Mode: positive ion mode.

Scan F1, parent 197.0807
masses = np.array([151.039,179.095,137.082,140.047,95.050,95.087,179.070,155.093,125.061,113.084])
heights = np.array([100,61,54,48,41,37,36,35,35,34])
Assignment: Ion C10H13O4+, likely [M+H]+ of C10H12O4; structure open. Retention time: 0.2 min.

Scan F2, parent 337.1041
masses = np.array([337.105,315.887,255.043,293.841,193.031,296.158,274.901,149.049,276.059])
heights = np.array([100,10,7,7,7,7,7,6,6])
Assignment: Ion formula C18H18NaO5+; adduct and structure open. This ion alone may not settle the call. Retention time: 0.6 min.

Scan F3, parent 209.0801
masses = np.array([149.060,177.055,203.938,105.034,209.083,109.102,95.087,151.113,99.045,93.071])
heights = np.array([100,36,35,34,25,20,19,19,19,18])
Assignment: Ion C11H13O4+, likely [M+H]+ of C11H12O4; structure open. Retention time: 0.7 min.
Fragment ions: m/z 209.083 C11H13O4+ (precursor); m/z 177.055 C10H9O3+ (loss of CH4O); m/z 149.060 C9H9O2+ (loss of C2H4O2); m/z 109.102 C8H13+ (loss of C3O4); m/z 105.034 C7H5O+; m/z 95.087 C7H11+; m/z 93.071 C7H9+

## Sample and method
Source given for the study: environmental samples
Mass spectrometer: Q Exactive
Preparation in this study: Surfaces swabbed with prewashed 50% ethanol swabs; extracts analyzed by LC-MS/MS on a Q Exactive in data-dependent mode.
Material: surface swab
Extract: 50% ethanol swab
Setting: roommates apartment
Title: MS Human Habitat Group 4
Keywords: Room, floor, furniture, environment
Repository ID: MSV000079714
